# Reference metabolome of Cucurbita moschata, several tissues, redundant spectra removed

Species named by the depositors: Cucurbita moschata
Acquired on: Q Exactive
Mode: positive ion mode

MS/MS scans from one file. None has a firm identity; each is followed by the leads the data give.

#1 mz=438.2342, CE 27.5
70.0659 : 38
81.0342 : 92 C5H5O+
83.0862 : 24
86.0971 : 39
95.0496 : 28
136.0618 : 999 C5H6N5+
193.1225 : 53 C12H17O2+
267.1585 : 23
420.2232 : 30
438.2342 : 26 precursor
Annotation?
C20H32N5O6+; most likely C20H31N5O6 as [M+H]+. No structure assigned. Confidence 0.83.

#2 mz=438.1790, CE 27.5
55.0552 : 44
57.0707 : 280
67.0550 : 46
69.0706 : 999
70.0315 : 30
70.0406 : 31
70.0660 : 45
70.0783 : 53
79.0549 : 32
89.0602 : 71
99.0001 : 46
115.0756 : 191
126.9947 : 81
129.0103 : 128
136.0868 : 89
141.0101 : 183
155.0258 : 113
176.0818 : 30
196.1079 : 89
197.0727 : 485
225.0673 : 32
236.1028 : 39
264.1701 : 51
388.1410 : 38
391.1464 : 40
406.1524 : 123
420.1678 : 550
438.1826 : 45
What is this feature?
By mass alone: 136.0868 C7H10N3+, 115.0756 C6H11O2+, 89.0602 C4H9O2+. Formula: undetermined. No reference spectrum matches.

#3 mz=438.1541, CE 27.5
56.0502 : 116 C3H6N+
58.9958 : 199 C2H3S+
74.0066 : 141 C2H4NS+
76.0222 : 281 C2H6NS+
84.0451 : 999 C4H6NO+
85.0113 : 338 C4H5S+
86.0065 : 347 C3H4NS+
86.9906 : 736 C3H3OS+
97.0655 : 237 C6H9O+
102.0376 : 153 C4H8NS+
102.0551 : 113 C4H8NO2+
112.0219 : 289 C5H6NS+
114.0375 : 154 C5H8NS+
116.0166 : 290 C4H6NOS+
130.0319 : 142 C5H8NOS+
130.0502 : 317 C5H8NO3+
142.0325 : 211 C6H8NOS+
143.0276 : 352 C5H7N2OS+
170.0636 : 111 C8H12NOS+
179.0484 : 125 C5H11N2O3S+
189.0330 : 918 C6H9N2O3S+
206.0688 : 211 C10H10N2O3+•
215.0484 : 471
217.0640 : 134
233.0584 : 116
276.0753 : 112 C7H18NO8S+
287.0692 : 171
291.1005 : 331
What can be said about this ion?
C16H28N3O9S+; most likely C16H27N3O9S as [M+H]+. No structure assigned. Confidence 0.77.

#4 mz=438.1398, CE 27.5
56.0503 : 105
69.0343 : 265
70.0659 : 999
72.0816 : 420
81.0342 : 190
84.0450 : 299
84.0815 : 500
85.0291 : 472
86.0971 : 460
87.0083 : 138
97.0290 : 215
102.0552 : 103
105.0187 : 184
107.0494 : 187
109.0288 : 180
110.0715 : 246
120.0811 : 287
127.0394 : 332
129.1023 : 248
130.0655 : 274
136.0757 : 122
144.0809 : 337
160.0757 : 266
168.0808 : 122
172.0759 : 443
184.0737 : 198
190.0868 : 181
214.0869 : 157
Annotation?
By mass alone: 160.0757 C10H10NO+, 144.0809 C10H10N+, 136.0757 C8H10NO+, 130.0655 C9H8N+, 129.1023 C6H13N2O+, 127.0394 C6H7O3+, 120.0811 C8H10N+, 110.0715 C5H8N3+, 109.0288 C6H5O2+, 107.0494 C7H7O+, 105.0187 C3H5O4+, 102.0552 C4H8NO2+, 97.0290 C5H5O2+, 87.0083 C3H3O3+, 86.0971 C5H12N+, 85.0291 C4H5O2+, 84.0815 C5H10N+, 84.0450 C4H6NO+, 81.0342 C5H5O+. Formula: undetermined. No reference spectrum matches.

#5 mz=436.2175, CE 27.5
53.0392 : 32
56.9656 : 34
69.0341 : 27
70.0658 : 56 C4H8N+
79.0548 : 107 C6H7+
81.0344 : 55 C5H5O+
81.0705 : 33
85.0290 : 94 C4H5O2+
91.0547 : 46 C7H7+
93.0701 : 37
95.0495 : 48 C6H7O+
95.0859 : 73 C7H11+
97.0286 : 27
97.0651 : 124 C6H9O+
99.0448 : 31
107.0496 : 456 C7H7O+
119.0862 : 35
123.0442 : 999 C7H7O2+
124.0471 : 32
125.0598 : 31
133.1019 : 26
143.0705 : 40 C7H11O3+
161.0959 : 47 C11H13O+
163.0390 : 54 C9H7O3+
165.0906 : 33
221.1170 : 370 C13H17O3+
239.1279 : 53 C13H19O4+
256.0956 : 36
What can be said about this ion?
Ion formula probably C19H34NO10+. Confidence 0.70.

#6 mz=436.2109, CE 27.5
58.9958 : 148 C2H3S+
69.0342 : 246 C4H5O+
69.0706 : 610 C5H9+
84.0449 : 172 C4H6NO+
86.9905 : 111 C3H3OS+
99.0444 : 106 C5H7O2+
107.0496 : 133 C7H7O+
111.1170 : 105 C8H15+
116.0167 : 493 C4H6NOS+
144.0114 : 243 C5H6NO2S+
145.0760 : 117 C9H9N2+
147.0916 : 280 C9H11N2+
159.0918 : 132 C10H11N2+
162.0219 : 999 C5H8NO3S+
185.1073 : 532 C12H13N2+
187.1140 : 203
189.1022 : 113 C11H13N2O+
191.0815 : 753 C10H11N2O2+
199.1228 : 113 C13H15N2+
216.0767 : 130 C11H10N3O2+
245.1285 : 143
290.1418 : 376
305.1493 : 419
307.1689 : 112 C13H27N2O4S+
349.1383 : 91
361.1790 : 154 C16H29N2O5S+ loss of C2H5NO2
392.1447 : 118
393.1278 : 190
Which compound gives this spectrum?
C18H34N3O7S+; most likely C18H33N3O7S as [M+H]+. No structure assigned. Class: Carboxylic acids and derivatives. Confidence 0.83.
Structure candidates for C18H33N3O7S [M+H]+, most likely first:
  Glutamyl-S-(C8H17O)-cysteinylglycine, CCCCCCCC(O)SCC(NC(=O)CCC(N)C(=O)O)C(=O)NCC(=O)O: 0.11
  CCC(O)CCCCCSCC(NC(=O)CCC(N)C(=O)O)C(=O)NCC(=O)O (in silico): 0.08
  NC(CCC(=O)NC(CSCCCCCCCCO)C(=O)NCC(=O)O)C(=O)O (in silico): 0.06
  none of these: 0.75

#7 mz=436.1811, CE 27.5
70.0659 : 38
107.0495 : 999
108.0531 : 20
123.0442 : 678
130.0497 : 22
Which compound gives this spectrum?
By mass alone: 123.0442 C7H7O2+, 107.0495 C7H7O+. Formula: undetermined. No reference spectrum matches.

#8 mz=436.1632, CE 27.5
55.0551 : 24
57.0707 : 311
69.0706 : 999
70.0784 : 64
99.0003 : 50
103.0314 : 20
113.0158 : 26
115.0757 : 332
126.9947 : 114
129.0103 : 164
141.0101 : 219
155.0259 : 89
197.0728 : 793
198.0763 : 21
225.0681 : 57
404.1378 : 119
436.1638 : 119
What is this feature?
Precursor loses CH4O to 404.1378. By mass alone: 115.0757 C6H11O2+. Formula: undetermined. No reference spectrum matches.

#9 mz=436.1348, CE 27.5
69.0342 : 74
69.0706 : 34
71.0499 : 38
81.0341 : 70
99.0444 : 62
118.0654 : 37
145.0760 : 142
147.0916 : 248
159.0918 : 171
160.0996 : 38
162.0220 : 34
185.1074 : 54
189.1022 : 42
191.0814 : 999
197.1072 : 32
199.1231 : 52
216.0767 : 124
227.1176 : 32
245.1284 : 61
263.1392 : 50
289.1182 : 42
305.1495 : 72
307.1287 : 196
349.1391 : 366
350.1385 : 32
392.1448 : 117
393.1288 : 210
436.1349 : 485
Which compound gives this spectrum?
By mass alone: 159.0918 C10H11N2+, 147.0916 C9H11N2+, 145.0760 C9H9N2+, 99.0444 C5H7O2+, 81.0341 C5H5O+. Formula: undetermined. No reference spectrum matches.

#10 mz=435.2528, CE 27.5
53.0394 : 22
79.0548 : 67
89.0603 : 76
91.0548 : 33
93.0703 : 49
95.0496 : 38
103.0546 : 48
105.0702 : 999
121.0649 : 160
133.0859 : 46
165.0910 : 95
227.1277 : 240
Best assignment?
By mass alone: 121.0649 C8H9O+, 105.0702 C8H9+, 89.0603 C4H9O2+, 79.0548 C6H7+. Formula: undetermined. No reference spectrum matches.

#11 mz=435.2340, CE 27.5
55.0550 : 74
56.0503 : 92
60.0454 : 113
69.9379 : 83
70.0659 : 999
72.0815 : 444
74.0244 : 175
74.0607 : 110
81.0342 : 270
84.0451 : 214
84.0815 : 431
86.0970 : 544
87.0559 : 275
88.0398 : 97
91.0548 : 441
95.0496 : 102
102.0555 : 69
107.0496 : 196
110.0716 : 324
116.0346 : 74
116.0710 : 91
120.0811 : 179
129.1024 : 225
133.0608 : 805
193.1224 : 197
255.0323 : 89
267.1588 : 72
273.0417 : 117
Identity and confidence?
By mass alone: 129.1024 C6H13N2O+, 120.0811 C8H10N+, 116.0710 C5H10NO2+, 116.0346 C4H6NO3+, 110.0716 C5H8N3+, 107.0496 C7H7O+, 102.0555 C4H8NO2+, 95.0496 C6H7O+, 91.0548 C7H7+, 88.0398 C3H6NO2+, 87.0559 C3H7N2O+, 86.0970 C5H12N+, 84.0815 C5H10N+, 84.0451 C4H6NO+, 74.0607 C3H8NO+, 74.0244 C2H4NO2+. Formula: undetermined. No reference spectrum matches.

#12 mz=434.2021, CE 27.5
55.0550 : 29
57.0343 : 103 C3H5O+
69.0342 : 27
70.0658 : 119
71.0499 : 734 C4H7O+
72.0816 : 30
73.0291 : 31
75.0449 : 60 C3H7O2+
83.0498 : 84 C5H7O+
84.0814 : 37
85.0290 : 999 C4H5O2+
86.0971 : 47
87.0444 : 56 C4H7O2+
91.0547 : 286 C7H7+
97.0287 : 68 C5H5O2+
107.0495 : 137 C7H7O+
111.0447 : 42 C6H7O2+
119.0493 : 63 C8H7O+
120.0809 : 71
127.0392 : 50 C6H7O3+
129.0547 : 410 C6H9O3+
133.0652 : 29
145.0500 : 39
147.0443 : 124 C9H7O2+
147.0650 : 218 C6H11O4+
164.0920 : 43 C6H14NO4+
218.9743 : 29
234.9898 : 88
What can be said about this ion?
Tentatively CC1OC(OC2C(OCc3ccccc3)OC(CO)C(O)C2O)C(O)C(O)C1O or a related isomer (C19H28O10, [M+NH4]+). Confidence 0.52.
Structure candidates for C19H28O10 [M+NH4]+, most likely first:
  hydrangeifolin I, CC1OC(OCC2OC(OCc3ccccc3)C(O)C(O)C2O)C(O)C(O)C1O: 0.15
  CC1OC(OC2C(OCc3ccccc3)OC(CO)C(O)C2O)C(O)C(O)C1O: 0.12
  none of these: 0.73

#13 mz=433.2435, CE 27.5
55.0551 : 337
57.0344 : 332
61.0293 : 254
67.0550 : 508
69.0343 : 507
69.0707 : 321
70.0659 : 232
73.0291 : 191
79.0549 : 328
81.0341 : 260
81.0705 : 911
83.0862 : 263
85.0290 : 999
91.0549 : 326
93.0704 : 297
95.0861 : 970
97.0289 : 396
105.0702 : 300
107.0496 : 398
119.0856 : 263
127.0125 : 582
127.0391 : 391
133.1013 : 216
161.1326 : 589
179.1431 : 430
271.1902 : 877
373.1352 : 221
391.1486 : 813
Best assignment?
By mass alone: 161.1326 C12H17+, 133.1013 C10H13+, 127.0391 C6H7O3+, 119.0856 C9H11+, 107.0496 C7H7O+, 105.0702 C8H9+, 97.0289 C5H5O2+, 95.0861 C7H11+, 93.0704 C7H9+, 91.0549 C7H7+, 85.0290 C4H5O2+, 83.0862 C6H11+, 81.0705 C6H9+, 81.0341 C5H5O+, 79.0549 C6H7+, 73.0291 C3H5O2+. Formula: undetermined. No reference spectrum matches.

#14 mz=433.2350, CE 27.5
55.0550 : 142 C4H7+
57.0344 : 132 C3H5O+
57.0708 : 424 C4H9+
67.0550 : 576 C5H7+
69.0706 : 541 C5H9+
79.0549 : 357 C6H7+
81.0705 : 649 C6H9+
91.0547 : 204 C7H7+
93.0704 : 419 C7H9+
95.0860 : 397 C7H11+
98.9846 : 798 H4O4P+
105.0703 : 407 C8H9+
107.0857 : 317 C8H11+
109.1015 : 214 C8H13+
119.0856 : 162 C9H11+
121.1014 : 212 C9H13+
135.1169 : 161 C10H15+
173.0212 : 141 C3H10O6P+
181.0047 : 744 C8H6O3P+
209.0729 : 209
261.2214 : 441 C18H29O+
277.0056 : 217
291.0214 : 129
309.0065 : 152
335.2579 : 808 C21H35O3+ loss of H3PO4
405.1615 : 999
423.1728 : 320
428.1711 : 168
Best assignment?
The ion is C21H38O7P+. Confidence 1.00.

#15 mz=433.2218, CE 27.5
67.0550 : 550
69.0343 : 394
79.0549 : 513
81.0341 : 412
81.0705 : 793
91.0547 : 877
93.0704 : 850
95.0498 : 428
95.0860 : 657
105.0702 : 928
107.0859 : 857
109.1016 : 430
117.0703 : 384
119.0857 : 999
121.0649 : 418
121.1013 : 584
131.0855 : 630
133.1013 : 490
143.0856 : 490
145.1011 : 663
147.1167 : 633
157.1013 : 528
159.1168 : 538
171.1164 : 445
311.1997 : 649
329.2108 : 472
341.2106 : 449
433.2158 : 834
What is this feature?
By mass alone: 159.1168 C12H15+, 157.1013 C12H13+, 147.1167 C11H15+, 145.1011 C11H13+, 143.0856 C11H11+, 133.1013 C10H13+, 131.0855 C10H11+, 121.1013 C9H13+, 121.0649 C8H9O+, 119.0857 C9H11+, 117.0703 C9H9+, 109.1016 C8H13+, 107.0859 C8H11+, 105.0702 C8H9+, 95.0860 C7H11+, 95.0498 C6H7O+, 93.0704 C7H9+, 91.0547 C7H7+, 81.0705 C6H9+, 81.0341 C5H5O+, 79.0549 C6H7+. Formula: undetermined. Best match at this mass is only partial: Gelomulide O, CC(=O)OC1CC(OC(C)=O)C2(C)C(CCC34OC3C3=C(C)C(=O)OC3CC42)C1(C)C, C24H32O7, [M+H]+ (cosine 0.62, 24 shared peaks).

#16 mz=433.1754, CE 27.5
95.0495 : 22
107.0495 : 999 C7H7O+
130.0651 : 309 C9H8N+
132.0444 : 90 C8H6NO+
148.0757 : 26
157.0762 : 86 C10H9N2+
158.0600 : 261 C10H8NO+
159.0914 : 28
175.0865 : 440 C10H11N2O+
203.0815 : 66 C11H11N2O2+
204.0653 : 30
221.0919 : 586 C11H13N2O3+
236.1065 : 25
281.1280 : 33
327.1337 : 212
What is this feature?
C25H25N2O5+; most likely C25H24N2O5 as [M+H]+. No structure assigned. Confidence 0.79.

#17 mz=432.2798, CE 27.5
59.0500 : 40 C3H7O+
67.0551 : 21
69.0342 : 47 C4H5O+
70.0659 : 50
73.0292 : 61 C3H5O2+
73.0655 : 30
84.0814 : 22
85.0290 : 20
86.0969 : 29
87.0446 : 999 C4H7O2+
89.0602 : 150 C4H9O2+ (piece *CCOCCO)
95.0496 : 36
107.0496 : 59 C7H7O+
113.0599 : 104 C6H9O2+
117.0914 : 24
131.0703 : 115 C6H11O3+
133.0860 : 85 C6H13O3+ (piece *CCOCCOCCO)
157.0866 : 32
158.9736 : 23
175.0968 : 91 C8H15O4+
219.1224 : 29
234.9901 : 35
263.1491 : 20
323.0779 : 28
351.2010 : 33
Identity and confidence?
[M+NH4]+ of C18H38O10, probably Nonaethylene glycol, OCCOCCOCCOCCOCCOCCOCCOCCOCCO. Confidence 0.77.
Structure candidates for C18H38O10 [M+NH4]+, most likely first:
  Nonaethylene glycol, OCCOCCOCCOCCOCCOCCOCCOCCOCCO: 0.77
  none of these: 0.23

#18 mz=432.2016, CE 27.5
60.0451 : 33
68.0503 : 59 C4H6N+
69.0341 : 38
70.0659 : 180 C4H8N+
72.0815 : 140 C4H10N+
79.0549 : 29
84.0449 : 52 C4H6NO+
84.0814 : 115 C5H10N+
86.0971 : 176 C5H12N+
91.0543 : 40 C7H7+
98.0606 : 105 C5H8NO+
103.0546 : 31
107.0496 : 999 C7H7O+
110.0717 : 42
116.0709 : 56 C5H10NO2+
121.0647 : 39
129.0705 : 65 C10H9+
129.1023 : 60
131.0493 : 139 C9H7O+
131.0818 : 41
132.0572 : 62
134.0813 : 936 C5H12NO3+
145.0650 : 100 C10H9O+
149.0597 : 37
157.0650 : 135 C11H9O+
163.0757 : 59 C10H11O2+
175.0753 : 79 C11H11O2+
251.1066 : 47 C17H15O2+
Identity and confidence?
Ion formula probably C23H30NO7+. Confidence 0.57.

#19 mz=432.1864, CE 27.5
56.0502 : 27
60.0451 : 37
68.0501 : 27
70.0660 : 195 C4H8N+
72.0816 : 106 C4H10N+
84.0451 : 43 C4H6NO+
84.0814 : 131 C5H10N+
86.0971 : 140 C5H12N+
98.0603 : 29
107.0496 : 999 C7H7O+
108.0528 : 25
110.0715 : 59
116.0711 : 38
120.0810 : 32
127.0391 : 21
129.1023 : 79
131.0494 : 51 C9H7O+
132.0569 : 27
134.0813 : 298 C5H12NO3+
145.0649 : 37
157.0648 : 36
163.0755 : 32
175.0753 : 24
192.0863 : 35
Best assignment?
Ion formula probably C19H30NO10+. Confidence 0.83.
